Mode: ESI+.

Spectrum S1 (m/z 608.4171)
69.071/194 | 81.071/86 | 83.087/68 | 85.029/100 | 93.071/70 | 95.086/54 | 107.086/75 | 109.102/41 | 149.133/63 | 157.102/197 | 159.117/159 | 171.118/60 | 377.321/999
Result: Likely formula C34H54O8 ([M+NH4]+, ion C34H58NO8+). Some main peaks are unassigned, so the spectrum may be mixed. RT = 5.9 min

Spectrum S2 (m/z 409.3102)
57.071/66 C4H9+ | 69.071/388 C5H9+ | 81.070/67 C6H9+ | 83.086/130 C6H11+ | 89.060/32 | 93.070/18 C7H9+ | 95.086/59 C7H11+ | 97.065/62 C6H9O+ | 107.086/19 C8H11+ | 109.101/23 C8H13+ | 119.086/22 C9H11+ | 131.086/19 C10H11+ | 133.086/19 | 133.101/19 C10H13+ | 173.097/19 C12H13O+ | 195.121/19 | 201.127/57 C14H17O+ | 223.148/16 C17H19+ | 227.143/49 C16H19O+ | 228.150/17 | 241.158/29 | 267.173/90 | 269.153/52 C18H21O2+ | 284.177/299 C19H24O2+• | 285.184/51 | 378.073/16 | 378.115/31 | 409.309/999 C28H41O2+ precursor
Result: Best ion formula, uncertain: C28H41O2+. A better scan would help confirm this. RT = 6.3 min

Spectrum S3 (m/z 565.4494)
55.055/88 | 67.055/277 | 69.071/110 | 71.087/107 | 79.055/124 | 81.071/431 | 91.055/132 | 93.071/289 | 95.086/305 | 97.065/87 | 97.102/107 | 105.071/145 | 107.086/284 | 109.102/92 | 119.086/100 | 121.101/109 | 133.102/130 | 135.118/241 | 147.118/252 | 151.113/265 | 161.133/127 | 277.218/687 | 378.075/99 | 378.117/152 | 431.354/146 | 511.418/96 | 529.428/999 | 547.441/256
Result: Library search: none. Ranked ion formulas (unconfirmed): C34H61O6+ (score 0.71, explains 96%). The first would be C34H60O6 as [M+H]+. Assuming C34H61O6+: assigned ions: 547.441 C34H59O5+, 529.428 C34H57O4+, 511.418 C34H55O3+, 431.354 C28H47O3+, 277.218 C18H29O2+, 161.133 C12H17+, 151.113 C10H15O+, 147.118 C11H15+, 135.118 C10H15+, 133.102 C10H13+, 119.086 C9H11+, 109.102 C8H13+, 107.086 C8H11+, 105.071 C8H9+, 97.102 C7H13+, 97.065 C6H9O+, 95.086 C7H11+, 93.071 C7H9+, 91.055 C7H7+, 81.071 C6H9+, 79.055 C6H7+, 71.087 C5H11+, 69.071 C5H9+, 67.055 C5H7+, 55.055 C4H7+. Precursor loses H2O to 547.441, 2 H2O to 529.428. RT = 6.2 min

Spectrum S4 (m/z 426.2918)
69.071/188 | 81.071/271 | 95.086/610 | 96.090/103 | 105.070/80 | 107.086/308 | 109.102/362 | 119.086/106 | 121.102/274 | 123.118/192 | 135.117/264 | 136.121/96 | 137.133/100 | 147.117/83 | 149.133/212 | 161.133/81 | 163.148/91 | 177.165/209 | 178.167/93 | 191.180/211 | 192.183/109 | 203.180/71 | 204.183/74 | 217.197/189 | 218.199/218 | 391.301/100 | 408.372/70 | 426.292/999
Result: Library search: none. Formula: undetermined. Fragments with one fitting formula: 163.148 C12H19+, 161.133 C12H17+, 149.133 C11H17+, 147.117 C11H15+, 137.133 C10H17+, 135.117 C10H15+, 123.118 C9H15+, 119.086 C9H11+, 109.102 C8H13+, 107.086 C8H11+, 105.070 C8H9+, 95.086 C7H11+, 81.071 C6H9+, 69.071 C5H9+. RT = 6.0 min

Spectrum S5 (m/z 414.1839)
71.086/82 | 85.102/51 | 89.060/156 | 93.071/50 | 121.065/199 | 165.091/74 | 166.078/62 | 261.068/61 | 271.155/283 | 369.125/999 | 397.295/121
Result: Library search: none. Formula: undetermined. Fragments with one fitting formula: 89.060 C4H9O2+, 85.102 C6H13+, 71.086 C5H11+. RT = 5.3 min

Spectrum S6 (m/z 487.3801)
67.055/81 C5H7+ | 71.087/79 C5H11+ | 81.071/210 C6H9+ | 83.050/91 C5H7O+ | 93.071/207 C7H9+ | 95.086/269 C7H11+ | 99.081/185 C6H11O+ | 105.071/76 C8H9+ | 107.086/114 C8H11+ | 109.066/65 C7H9O+ | 109.102/855 C8H13+ | 119.086/300 C9H11+ | 121.102/105 | 123.081/96 C8H11O+ | 123.118/55 C9H15+ | 133.102/190 C10H13+ | 135.118/798 C10H15+ | 137.097/258 C9H13O+ | 151.113/281 C10H15O+ | 161.133/57 C12H17+ | 175.149/188 C13H19+ | 179.144/113 C12H19O+ | 193.160/999 C13H21O+ | 273.991/54 | 277.219/318 C18H29O2+ | 310.340/54 | 402.692/54 | 487.383/770 C31H51O4+ precursor
Result: Ion formula C31H51O4+; adduct and structure open. A better scan would help confirm this. RT = 6.3 min

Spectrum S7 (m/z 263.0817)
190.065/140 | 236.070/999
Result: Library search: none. Ranked ion formulas (unconfirmed): C16H11N2O2+ (score 0.87, explains 93%). Assuming C16H11N2O2+: main product ions: 236.070 C15H10NO2+, 190.065 C14H8N+. Precursor loses HCN to 236.070. RT = 3.3 min

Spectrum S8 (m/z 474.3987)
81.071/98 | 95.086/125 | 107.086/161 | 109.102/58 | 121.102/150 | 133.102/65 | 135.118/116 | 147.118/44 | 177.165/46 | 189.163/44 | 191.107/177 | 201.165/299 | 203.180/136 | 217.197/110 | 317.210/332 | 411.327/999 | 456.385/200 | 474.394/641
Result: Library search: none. Formula: undetermined. Fragments with one fitting formula: 135.118 C10H15+, 133.102 C10H13+, 109.102 C8H13+, 107.086 C8H11+, 95.086 C7H11+, 81.071 C6H9+. RT = 6.2 min

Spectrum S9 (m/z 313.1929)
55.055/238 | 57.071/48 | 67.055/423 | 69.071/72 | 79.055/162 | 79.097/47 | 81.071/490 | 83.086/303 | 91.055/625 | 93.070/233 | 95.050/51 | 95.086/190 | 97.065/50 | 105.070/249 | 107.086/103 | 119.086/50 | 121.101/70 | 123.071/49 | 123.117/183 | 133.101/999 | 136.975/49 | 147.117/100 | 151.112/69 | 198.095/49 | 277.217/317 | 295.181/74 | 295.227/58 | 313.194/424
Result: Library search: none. Ranked ion formulas (unconfirmed): C17H30O3P+ (score 0.29, explains 88%); C19H25N2O2+ (score 0.24, explains 91%). Precursor loses HCl to 277.217. Fragments with one fitting formula: 147.117 C11H15+, 133.101 C10H13+, 123.117 C9H15+, 107.086 C8H11+, 105.070 C8H9+, 95.086 C7H11+, 95.050 C6H7O+, 93.070 C7H9+, 91.055 C7H7+, 83.086 C6H11+, 81.071 C6H9+, 79.055 C6H7+, 69.071 C5H9+, 67.055 C5H7+, 55.055 C4H7+. RT = 4.1 min

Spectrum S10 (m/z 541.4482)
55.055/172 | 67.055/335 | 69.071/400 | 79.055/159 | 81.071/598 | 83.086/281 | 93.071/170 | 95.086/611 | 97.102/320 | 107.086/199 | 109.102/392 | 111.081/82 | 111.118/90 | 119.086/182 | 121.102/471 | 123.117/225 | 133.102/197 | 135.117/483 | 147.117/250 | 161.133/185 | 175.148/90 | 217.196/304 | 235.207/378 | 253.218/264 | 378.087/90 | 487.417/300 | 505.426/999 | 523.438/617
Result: Best ion formula, uncertain: C28H62NO8+. The selected precursor is its M+1 isotope peak. RT = 6.0 min

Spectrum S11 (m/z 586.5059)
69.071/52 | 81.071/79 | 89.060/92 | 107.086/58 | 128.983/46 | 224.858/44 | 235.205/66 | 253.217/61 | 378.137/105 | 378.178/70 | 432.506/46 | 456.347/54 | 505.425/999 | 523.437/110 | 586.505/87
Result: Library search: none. Ranked ion formulas (unconfirmed): C34H68NO6+ (score 0.86, explains 71%). The first would be C34H64O6 as [M+NH4]+. Assuming C34H68NO6+: peaks explained: 523.437 C32H59O5+, 505.425 C32H57O4+, 253.217 C16H29O2+, 128.983 C4HO5+, 107.086 C8H11+, 81.071 C6H9+, 69.071 C5H9+. RT = 6.2 min

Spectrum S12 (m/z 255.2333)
55.056/386 | 57.071/769 | 67.055/289 C5H7+ | 69.071/999 | 71.087/732 C5H11+ | 79.055/112 C6H7+ | 81.071/625 | 83.087/812 C6H11+ | 85.102/298 C6H13+ | 93.071/371 | 95.087/646 C7H11+ | 97.066/318 C6H9O+ | 97.102/728 C7H13+ | 107.087/383 C8H11+ | 109.102/273 C8H13+ | 111.082/184 C7H11O+ | 111.118/197 C8H15+ | 121.102/378 | 123.118/88 C9H15+ | 125.097/257 C8H13O+ | 135.118/535 C10H15+ | 139.113/170 C9H15O+ | 149.134/320 | 153.128/93 C10H17O+ | 163.149/347 | 167.144/159 C11H19O+ (C5H12O lost) | 219.212/622 C16H27+ (2 H2O lost) | 237.223/347 C16H29O+ (H2O lost)
Result: Ion formula C16H31O2+; adduct and structure open. RT = 4.4 min

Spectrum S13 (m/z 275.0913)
91.976/72 | 105.070/81 C8H9+ | 119.086/60 C9H11+ | 121.029/999 C7H5O2+ | 133.101/65 | 147.081/57 C10H11O+ | 147.117/65 | 229.159/63 | 275.092/101 C15H15O5+ precursor
Result: Likely formula C15H14O5 ([M+H]+, ion C15H15O5+). RT = 3.0 min

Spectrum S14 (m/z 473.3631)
81.071/95 C6H9+ | 95.086/324 C7H11+ | 105.070/43 C8H9+ | 107.086/108 C8H11+ | 109.102/98 C8H13+ | 119.086/158 C9H11+ | 121.102/107 | 123.117/91 C9H15+ | 133.101/106 C10H13+ | 147.117/109 C11H15+ | 149.096/58 C10H13O+ | 159.117/55 C12H15+ | 161.133/95 C12H17+ | 173.133/46 C13H17+ | 175.149/87 C13H19+ | 187.112/66 C13H15O+ | 187.148/93 C14H19+ | 189.163/70 | 199.147/58 | 297.078/46 | 378.006/49 | 378.059/164 | 378.103/86 | 437.342/69 C30H45O2+ (2 H2O lost) | 455.354/84 C30H47O3+ (H2O lost) | 473.365/999 C30H49O4+ precursor
Result: Likely formula C30H48O4 ([M+H]+, ion C30H49O4+). RT = 5.1 min.
Structure candidates for C30H48O4 [M+H]+, most likely first: CC1(C)CC(O)C2(C)CCC3(C)C(=CC(=O)C4C5(C)CCC(O)C(C)(CO)C5CCC43C)C2C1, p=0.07; CC1(C)CCC2(CO)CCC3(C)C(=CC(=O)C4C5(C)CCC(O)C(C)(CO)C5CCC43C)C2C1, p=0.05; Lycernuic ketone c, CC12CCC3C(C)(CO)C(O)CCC3(C)C1CCC1C(=CC(=O)C3C(C)(C)C(O)CCC13C)C2, p=0.05; none of these, p=0.83

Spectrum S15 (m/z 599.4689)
61.029/78 C2H5O2+ | 79.055/92 C6H7+ | 81.071/96 C6H9+ | 93.071/166 C7H9+ | 95.086/321 C7H11+ | 97.066/90 C6H9O+ | 107.086/193 C8H11+ | 109.102/239 C8H13+ | 119.086/74 C9H11+ | 121.102/204 | 133.102/168 C10H13+ | 135.117/196 C10H15+ | 139.076/901 C8H11O2+ | 147.117/166 C11H15+ | 157.086/999 C8H13O3+ | 161.133/87 C12H17+ | 175.097/985 C8H15O4+ | 177.164/72 C13H21+ | 189.164/226 C14H21+ | 191.180/589 C14H23+ | 203.180/75 C15H23+ | 205.196/76 C15H25+ | 207.175/190 C14H23O+ | 217.195/402 | 235.207/100 C16H27O+ | 395.369/259 C29H47+ | 425.378/238 C30H49O+ | 443.389/83 C30H51O2+
Result: Best ion formula, uncertain: C38H63O5+. RT = 5.8 min

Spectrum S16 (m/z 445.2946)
81.070/66 C6H9+ | 85.029/111 C4H5O2+ | 93.070/64 C7H9+ | 95.086/136 C7H11+ | 119.085/120 C9H11+ | 121.101/105 | 125.096/50 C8H13O+ | 131.086/65 C10H11+ | 137.096/56 C9H13O+ | 139.075/111 C8H11O2+ | 141.091/108 C8H13O2+ | 145.101/52 C11H13+ | 147.117/130 C11H15+ | 159.117/110 C12H15+ | 161.132/55 C12H17+ | 171.116/52 | 173.133/110 C13H17+ | 185.132/69 C14H17+ | 187.148/170 C14H19+ | 201.164/68 C15H21+ | 213.163/55 | 243.211/61 C18H27+ | 363.268/109 C26H35O+ (CH6O4 lost) | 378.145/68 | 381.278/353 C26H37O2+ (CH2O2 + H2O lost) | 409.272/115 | 427.284/999 C27H39O4+ (H2O lost) | 445.299/361 C27H41O5+ precursor
Result: Best ion formula, uncertain: C27H41O5+. RT = 3.7 min

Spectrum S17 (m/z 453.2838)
69.071/92 C5H9+ | 79.016/109 C3H4NaO+ | 81.071/122 C6H9+ | 93.070/97 C7H9+ | 95.086/186 C7H11+ | 105.070/87 C8H9+ | 107.086/182 C8H11+ | 109.102/174 C8H13+ | 119.086/128 C9H11+ | 121.102/155 | 133.101/136 C10H13+ | 135.117/92 C10H15+ | 138.029/441 | 139.037/196 C5H8NaO3+ | 145.101/96 C11H13+ | 149.133/79 C11H17+ | 155.032/82 C5H8NaO4+ | 161.133/85 C12H17+ | 173.133/80 C13H17+ | 185.133/54 C14H17+ | 187.148/155 C14H19+ | 198.050/241 | 211.058/345 C8H12NaO5+ | 282.144/82 | 407.331/140 | 435.271/141 C23H40NaO6+ (H2O lost) | 435.325/207 | 453.281/999 C23H42NaO7+ precursor
Result: Likely formula C23H42O7 ([M+Na]+, ion C23H42NaO7+). A better scan would help confirm this. RT = 5.2 min

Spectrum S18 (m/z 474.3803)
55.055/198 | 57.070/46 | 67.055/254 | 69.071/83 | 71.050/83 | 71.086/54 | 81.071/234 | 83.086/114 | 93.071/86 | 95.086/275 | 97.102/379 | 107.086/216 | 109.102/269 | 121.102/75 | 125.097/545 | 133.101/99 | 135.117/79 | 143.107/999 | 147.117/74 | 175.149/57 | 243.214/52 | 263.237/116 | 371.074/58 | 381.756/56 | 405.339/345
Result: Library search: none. Ranked ion formulas (unconfirmed): C26H52NO6+ (score 0.80, explains 93%). Assuming C26H52NO6+: peaks explained: 175.149 C13H19+, 147.117 C11H15+, 143.107 C8H15O2+, 135.117 C10H15+, 133.101 C10H13+, 125.097 C8H13O+, 109.102 C8H13+, 107.086 C8H11+, 97.102 C7H13+, 95.086 C7H11+, 93.071 C7H9+, 83.086 C6H11+, 81.071 C6H9+, 71.086 C5H11+, 71.050 C4H7O+, 69.071 C5H9+, 67.055 C5H7+, 57.070 C4H9+, 55.055 C4H7+. RT = 6.0 min

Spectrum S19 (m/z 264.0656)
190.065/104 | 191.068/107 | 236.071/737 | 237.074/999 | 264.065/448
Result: Best ion formula, uncertain: C16H10NO3+. RT = 3.3 min

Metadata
Organism: Bruguiera cylindrica
MS platform: Q Exactive
Study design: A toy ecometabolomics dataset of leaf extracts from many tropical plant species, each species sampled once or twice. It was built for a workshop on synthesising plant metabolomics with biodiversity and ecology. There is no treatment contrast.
Sample: method: Q Exactive, reverse phase C18, ESI positive; extract: ethyl acetate (100%); material: leaves
Project: sdiv ecometabolomics toydataset
Keywords: ecometabolomics
Repository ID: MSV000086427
